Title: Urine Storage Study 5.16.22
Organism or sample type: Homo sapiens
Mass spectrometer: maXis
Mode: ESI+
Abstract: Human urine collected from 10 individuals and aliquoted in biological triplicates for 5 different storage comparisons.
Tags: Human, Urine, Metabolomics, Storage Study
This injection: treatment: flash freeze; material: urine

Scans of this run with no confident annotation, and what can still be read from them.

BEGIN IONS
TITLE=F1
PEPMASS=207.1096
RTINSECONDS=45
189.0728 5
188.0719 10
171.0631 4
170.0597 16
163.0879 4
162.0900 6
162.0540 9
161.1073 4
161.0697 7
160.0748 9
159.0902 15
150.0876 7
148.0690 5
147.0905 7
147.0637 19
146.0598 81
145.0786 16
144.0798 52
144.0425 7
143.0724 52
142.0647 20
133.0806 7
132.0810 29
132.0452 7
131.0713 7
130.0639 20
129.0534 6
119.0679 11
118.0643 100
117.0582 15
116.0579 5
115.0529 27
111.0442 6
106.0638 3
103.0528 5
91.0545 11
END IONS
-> Best ion formula, uncertain: C9H16N2NaO2+. This ion alone may not settle the call.

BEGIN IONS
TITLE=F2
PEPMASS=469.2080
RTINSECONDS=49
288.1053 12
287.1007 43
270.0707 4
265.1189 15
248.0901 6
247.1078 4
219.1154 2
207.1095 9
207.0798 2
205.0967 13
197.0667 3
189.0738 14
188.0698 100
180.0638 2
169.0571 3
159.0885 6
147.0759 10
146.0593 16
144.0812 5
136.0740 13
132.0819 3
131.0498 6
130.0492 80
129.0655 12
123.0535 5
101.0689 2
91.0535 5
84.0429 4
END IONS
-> Best ion formula, uncertain: C24H29N4O6+. Class: Carboxylic acids and derivatives. A better scan would help confirm this.
Assigned peaks: m/z 287.1007 C15H15N2O4+; m/z 265.1189 C16H15N3O+•; m/z 248.0901 C13H14NO4+; m/z 205.0967 C11H13N2O2+; m/z 188.0698 C11H10NO2+; m/z 147.0759 C5H11N2O3+; m/z 146.0593 C9H8NO+; m/z 144.0812 C10H10N+; m/z 136.0740 C6H8N4+•; m/z 130.0492 C5H8NO3+; m/z 129.0655 C5H9N2O2+; m/z 91.0535 C7H7+

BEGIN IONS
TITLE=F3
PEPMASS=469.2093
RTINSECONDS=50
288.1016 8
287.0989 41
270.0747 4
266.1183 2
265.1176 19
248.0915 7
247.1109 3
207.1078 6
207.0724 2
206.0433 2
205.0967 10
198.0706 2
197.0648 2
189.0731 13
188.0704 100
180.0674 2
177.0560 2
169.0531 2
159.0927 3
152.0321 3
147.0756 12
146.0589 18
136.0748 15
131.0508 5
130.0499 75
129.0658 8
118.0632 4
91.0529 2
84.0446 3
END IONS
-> Best ion formula, uncertain: C24H29N4O6+. Class: Carboxylic acids and derivatives. A better scan would help confirm this.
Assigned peaks: m/z 287.0989 C10H15N4O6+; m/z 270.0747 C15H12NO4+; m/z 265.1176 C13H17N2O4+; m/z 248.0915 C13H14NO4+; m/z 207.1078 C6H15N4O4+; m/z 205.0967 C11H13N2O2+; m/z 188.0704 C11H10NO2+; m/z 147.0756 C5H11N2O3+; m/z 146.0589 C9H8NO+; m/z 136.0748 C8H10NO+; m/z 130.0499 C5H8NO3+; m/z 129.0658 C5H9N2O2+

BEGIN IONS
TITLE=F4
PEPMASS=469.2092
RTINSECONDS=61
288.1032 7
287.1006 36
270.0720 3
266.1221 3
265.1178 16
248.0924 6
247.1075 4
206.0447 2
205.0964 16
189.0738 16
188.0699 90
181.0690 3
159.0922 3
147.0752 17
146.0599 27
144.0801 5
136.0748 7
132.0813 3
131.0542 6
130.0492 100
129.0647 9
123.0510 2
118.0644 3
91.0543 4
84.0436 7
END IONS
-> Best ion formula, uncertain: C24H29N4O6+. Class: Carboxylic acids and derivatives. A better scan would help confirm this.
Assigned peaks: m/z 287.1006 C15H15N2O4+; m/z 265.1178 C13H17N2O4+; m/z 247.1075 C13H15N2O3+; m/z 205.0964 C11H13N2O2+; m/z 188.0699 C11H10NO2+; m/z 147.0752 C5H11N2O3+; m/z 146.0599 C9H8NO+; m/z 144.0801 C10H10N+; m/z 136.0748 C8H10NO+; m/z 130.0492 C5H8NO3+; m/z 129.0647 C5H9N2O2+; m/z 91.0543 C7H7+; m/z 84.0436 C4H6NO+

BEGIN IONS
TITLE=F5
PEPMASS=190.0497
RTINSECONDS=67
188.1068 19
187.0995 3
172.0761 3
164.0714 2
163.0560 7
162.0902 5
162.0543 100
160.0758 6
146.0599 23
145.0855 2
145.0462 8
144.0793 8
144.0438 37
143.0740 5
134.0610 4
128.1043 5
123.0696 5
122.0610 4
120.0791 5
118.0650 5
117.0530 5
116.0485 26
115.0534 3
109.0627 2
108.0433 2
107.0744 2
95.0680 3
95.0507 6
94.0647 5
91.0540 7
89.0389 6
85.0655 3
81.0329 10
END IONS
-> Likely Kynurenic acid, O=C(O)c1cc(=O)c2ccccc2[nH]1 (C10H7NO3, [M+H]+).
Structure candidates for C10H7NO3 [M+H]+, most likely first: Kynurenic acid, O=C(O)c1cc(=O)c2ccccc2[nH]1 73%; 8-hydroxy-2-quinolinecarboxylic acid, O=C(O)c1ccc2cccc(O)c2n1 5%; something else 22%
Assigned peaks: m/z 162.0543 C9H8NO2+ (CO lost); m/z 146.0599 C9H8NO+ (CO2 lost); m/z 144.0438 C9H6NO+ (CH2O2 lost); m/z 118.0650 C8H8N+ (C2O3 lost); m/z 116.0485 C8H6N+ (C2H2O3 lost); m/z 91.0540 C7H7+ (C3HNO3 lost); m/z 89.0389 C7H5+; m/z 81.0329 C5H5O+

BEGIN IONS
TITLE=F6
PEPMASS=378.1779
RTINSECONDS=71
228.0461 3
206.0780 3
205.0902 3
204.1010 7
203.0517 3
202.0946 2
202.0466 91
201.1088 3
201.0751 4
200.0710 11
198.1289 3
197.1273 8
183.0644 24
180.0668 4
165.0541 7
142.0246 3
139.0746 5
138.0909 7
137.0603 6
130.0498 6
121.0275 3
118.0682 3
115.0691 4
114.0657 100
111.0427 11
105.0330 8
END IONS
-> Small ions: 138.0909 C8H12NO+, 130.0498 C5H8NO3+, 114.0657 C4H8N3O+.

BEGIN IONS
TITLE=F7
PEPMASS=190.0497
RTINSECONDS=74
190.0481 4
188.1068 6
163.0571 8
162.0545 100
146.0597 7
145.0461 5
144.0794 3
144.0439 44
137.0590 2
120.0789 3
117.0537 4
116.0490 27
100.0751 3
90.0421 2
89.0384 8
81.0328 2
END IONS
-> Likely Kynurenic acid, O=C(O)c1cc(=O)c2ccccc2[nH]1 (C10H7NO3, [M+H]+). Class: Quinolines and derivatives.
Structure candidates for C10H7NO3 [M+H]+, most likely first: Kynurenic acid, O=C(O)c1cc(=O)c2ccccc2[nH]1 77%; 8-hydroxy-2-quinolinecarboxylic acid, O=C(O)c1ccc2cccc(O)c2n1 5%; something else 18%
Assigned peaks: m/z 190.0481 C10H8NO3+ (precursor); m/z 162.0545 C9H8NO2+ (CO lost); m/z 146.0597 C9H8NO+ (CO2 lost); m/z 144.0439 C9H6NO+ (CH2O2 lost); m/z 116.0490 C8H6N+ (C2H2O3 lost); m/z 89.0384 C7H5+

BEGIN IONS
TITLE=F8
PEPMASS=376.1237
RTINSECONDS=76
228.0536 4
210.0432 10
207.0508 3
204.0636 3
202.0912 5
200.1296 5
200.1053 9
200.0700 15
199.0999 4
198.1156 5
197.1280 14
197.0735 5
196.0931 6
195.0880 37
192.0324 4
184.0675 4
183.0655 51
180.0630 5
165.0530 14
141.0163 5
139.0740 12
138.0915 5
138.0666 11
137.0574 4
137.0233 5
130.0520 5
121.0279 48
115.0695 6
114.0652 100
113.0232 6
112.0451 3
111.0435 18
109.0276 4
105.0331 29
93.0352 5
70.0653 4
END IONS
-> Best ion formula, uncertain: C15H22NO10+.
Assigned peaks: m/z 200.0700 C12H10NO2+; m/z 195.0880 C10H13NO3+•; m/z 183.0655 C9H11O4+; m/z 139.0740 C8H11O2+; m/z 138.0666 C8H10O2+•; m/z 137.0233 C7H5O3+; m/z 121.0279 C7H5O2+; m/z 113.0232 C5H5O3+; m/z 111.0435 C6H7O2+; m/z 109.0276 C6H5O2+; m/z 105.0331 C7H5O+

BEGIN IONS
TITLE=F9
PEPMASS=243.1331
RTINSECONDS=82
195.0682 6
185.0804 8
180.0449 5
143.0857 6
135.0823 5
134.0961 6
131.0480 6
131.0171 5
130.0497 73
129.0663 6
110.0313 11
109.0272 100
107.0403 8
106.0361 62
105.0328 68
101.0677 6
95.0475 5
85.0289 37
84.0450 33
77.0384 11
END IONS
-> Small ions: 134.0961 C9H12N+, 130.0497 C5H8NO3+, 77.0384 C6H5+.

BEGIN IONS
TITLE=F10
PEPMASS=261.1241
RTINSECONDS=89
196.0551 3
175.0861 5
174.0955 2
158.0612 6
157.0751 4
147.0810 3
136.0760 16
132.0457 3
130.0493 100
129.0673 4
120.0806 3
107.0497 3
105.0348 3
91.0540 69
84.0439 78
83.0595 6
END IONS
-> Candidate ion formulas, none certain: C14H17N2O3+ (71% of fragment height). Under C14H17N2O3+: fragment formulas: 175.0861 C10H11N2O+, 157.0751 C10H9N2+, 136.0760 C8H10NO+, 130.0493 C5H8NO3+, 91.0540 C7H7+, 84.0439 C4H6NO+, 83.0595 C4H7N2+.

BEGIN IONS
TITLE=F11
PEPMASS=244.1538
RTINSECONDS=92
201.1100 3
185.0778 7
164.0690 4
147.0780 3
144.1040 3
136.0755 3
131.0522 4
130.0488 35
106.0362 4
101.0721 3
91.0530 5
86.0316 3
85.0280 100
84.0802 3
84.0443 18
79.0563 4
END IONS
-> Composition C12H22NO4+; not identified further. Class: Fatty Acyls. A better scan would help confirm this.
Assigned peaks: m/z 130.0488 C5H8NO3+; m/z 91.0530 C7H7+; m/z 85.0280 C4H5O2+; m/z 84.0443 C4H6NO+

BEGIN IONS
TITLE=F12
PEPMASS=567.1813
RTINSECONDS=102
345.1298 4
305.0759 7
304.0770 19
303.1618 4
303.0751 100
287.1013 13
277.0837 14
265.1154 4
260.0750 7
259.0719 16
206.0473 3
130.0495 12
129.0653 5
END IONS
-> Candidate ion formulas, none certain: C18H36N2O16P+ (100% of fragment height). Small ions: 130.0495 C5H8NO3+.

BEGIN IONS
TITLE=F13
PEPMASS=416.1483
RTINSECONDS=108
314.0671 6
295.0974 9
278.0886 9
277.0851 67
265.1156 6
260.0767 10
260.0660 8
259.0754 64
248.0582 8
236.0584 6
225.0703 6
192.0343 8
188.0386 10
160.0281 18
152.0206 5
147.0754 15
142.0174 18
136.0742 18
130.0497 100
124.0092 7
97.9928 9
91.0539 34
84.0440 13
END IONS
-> Small ions: 147.0754 C5H11N2O3+, 130.0497 C5H8NO3+, 91.0539 C7H7+, 84.0440 C4H6NO+.

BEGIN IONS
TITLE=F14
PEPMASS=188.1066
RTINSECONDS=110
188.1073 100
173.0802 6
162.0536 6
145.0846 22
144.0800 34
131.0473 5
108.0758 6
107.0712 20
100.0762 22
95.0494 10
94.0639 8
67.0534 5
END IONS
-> Composition C12H14NO+; not identified further. Class: Pyridines and derivatives. A better scan would help confirm this.
Assigned peaks: m/z 188.1073 C12H14NO+ (precursor); m/z 144.0800 C10H10N+ (C2H4O lost); m/z 100.0762 C5H10NO+ (C7H4 lost); m/z 95.0494 C6H7O+ (C6H7N lost); m/z 94.0639 C6H8N+ (C6H6O lost); m/z 67.0534 C5H7+

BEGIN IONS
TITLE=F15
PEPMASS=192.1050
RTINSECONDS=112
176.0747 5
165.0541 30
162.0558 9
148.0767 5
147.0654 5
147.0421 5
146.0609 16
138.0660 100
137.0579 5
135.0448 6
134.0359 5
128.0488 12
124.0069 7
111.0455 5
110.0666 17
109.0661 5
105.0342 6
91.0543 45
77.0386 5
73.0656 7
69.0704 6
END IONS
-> Best ion formula, uncertain: C8H18NO2S+. This spectrum alone may not be enough to confirm it. Much of the strong signal is not assigned to this ion.

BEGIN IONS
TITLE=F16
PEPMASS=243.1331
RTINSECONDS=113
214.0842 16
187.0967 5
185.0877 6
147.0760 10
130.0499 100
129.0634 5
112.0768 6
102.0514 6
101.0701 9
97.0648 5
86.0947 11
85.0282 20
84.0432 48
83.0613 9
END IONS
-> Small ions: 147.0760 C5H11N2O3+, 130.0499 C5H8NO3+, 101.0701 C4H9N2O+, 97.0648 C6H9O+, 85.0282 C4H5O2+.
